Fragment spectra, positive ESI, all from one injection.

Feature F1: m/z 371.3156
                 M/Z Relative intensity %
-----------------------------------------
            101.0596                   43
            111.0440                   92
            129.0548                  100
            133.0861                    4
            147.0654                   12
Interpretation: Tentatively Di(2-ethylhexyl) adipate, CCCCC(CC)COC(=O)CCCCC(=O)OCC(CC)CCCC (C22H42O4, [M+H]+). Likely class: Fatty Acyls. Estimated probability 0.67. It comes off at 11.9 min.
Fragment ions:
  147.0654 C6H11O4+
  129.0548 C6H9O3+
  111.0440 C6H7O2+
  101.0596 C5H9O2+
Possible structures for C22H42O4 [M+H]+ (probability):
  Di(2-ethylhexyl) adipate, CCCCC(CC)COC(=O)CCCCC(=O)OCC(CC)CCCC, p=0.67
  Dioctyl adipate, CCCCCCCCOC(=O)CCCCC(=O)OCCCCCCCC, p=0.11
  other, p=0.22

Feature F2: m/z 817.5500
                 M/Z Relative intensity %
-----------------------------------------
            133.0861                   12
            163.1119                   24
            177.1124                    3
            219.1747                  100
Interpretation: Fragments with one fitting formula: 163.1119 C11H15O+, 133.0861 C6H13O3+. No formula scored well. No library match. It comes off at 11.9 min.

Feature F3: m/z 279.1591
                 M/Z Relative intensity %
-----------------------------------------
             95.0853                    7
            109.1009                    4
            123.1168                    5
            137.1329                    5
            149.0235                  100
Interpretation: Likely formula C16H22O4 ([M+H]+, ion C16H23O4+). Likely class: Benzene and substituted derivatives. Estimated probability 0.98. It comes off at 12.0 min.
Fragment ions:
  149.0235 C8H5O3+
  137.1329 C10H17+
  123.1168 C9H15+
  109.1009 C8H13+
  95.0853 C7H11+
Possible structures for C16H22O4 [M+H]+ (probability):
  Dibutyl phthalate, CCCCOC(=O)c1ccccc1C(=O)OCCCC, p=0.30
  Diisobutyl phthalate, CC(C)COC(=O)c1ccccc1C(=O)OCC(C)C, p=0.10
  MEHP, CCCCC(CC)COC(=O)c1ccccc1C(=O)O, p=0.04
  other, p=0.56

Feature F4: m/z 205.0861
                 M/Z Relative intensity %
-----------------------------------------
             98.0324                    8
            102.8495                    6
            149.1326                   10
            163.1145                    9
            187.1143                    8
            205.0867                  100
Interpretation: Tentative composition C12H13O3+. It comes off at 12.0 min.

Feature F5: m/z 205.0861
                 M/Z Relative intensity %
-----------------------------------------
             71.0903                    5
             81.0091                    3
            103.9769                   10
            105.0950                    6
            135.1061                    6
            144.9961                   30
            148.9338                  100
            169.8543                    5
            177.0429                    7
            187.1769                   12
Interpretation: Tentative composition C12H13O3+. A better scan would help confirm this. Some main peaks are unassigned, so the spectrum may be mixed. It comes off at 12.0 min.

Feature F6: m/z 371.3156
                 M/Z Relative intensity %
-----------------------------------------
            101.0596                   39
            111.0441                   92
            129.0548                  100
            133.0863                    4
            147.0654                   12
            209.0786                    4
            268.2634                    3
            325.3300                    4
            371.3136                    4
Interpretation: Tentatively Di(2-ethylhexyl) adipate, CCCCC(CC)COC(=O)CCCCC(=O)OCC(CC)CCCC (C22H42O4, [M+H]+). Likely class: Fatty Acyls. Estimated probability 0.67. It comes off at 12.1 min.
Fragment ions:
  371.3136 precursor
  147.0654 C6H11O4+
  129.0548 C6H9O3+
  111.0441 C6H7O2+
  101.0596 C5H9O2+
Possible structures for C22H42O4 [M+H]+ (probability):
  Di(2-ethylhexyl) adipate, CCCCC(CC)COC(=O)CCCCC(=O)OCC(CC)CCCC, p=0.67
  Dioctyl adipate, CCCCCCCCOC(=O)CCCCC(=O)OCCCCCCCC, p=0.11
  other, p=0.22

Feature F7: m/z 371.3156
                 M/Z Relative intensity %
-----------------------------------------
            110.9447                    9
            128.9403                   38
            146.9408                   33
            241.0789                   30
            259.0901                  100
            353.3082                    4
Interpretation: Ion formula C22H43O4+; adduct and structure open. A better scan would help confirm this. Some main peaks are unassigned, so the spectrum may be mixed. It comes off at 12.1 min.

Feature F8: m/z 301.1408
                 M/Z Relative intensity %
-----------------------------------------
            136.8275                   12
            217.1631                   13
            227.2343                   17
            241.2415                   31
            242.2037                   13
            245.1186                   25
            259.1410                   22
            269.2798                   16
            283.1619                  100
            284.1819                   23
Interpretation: Tentative composition C16H22NaO4+. Some main peaks are unassigned, so the spectrum may be mixed. It comes off at 12.1 min.

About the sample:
Sample origin: Homo sapiens
Instrument: LTQ Velos ETD
Material: blood plasma
Clinical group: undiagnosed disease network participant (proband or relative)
Method: LC-MS/MS lipidomics, positive mode
Project: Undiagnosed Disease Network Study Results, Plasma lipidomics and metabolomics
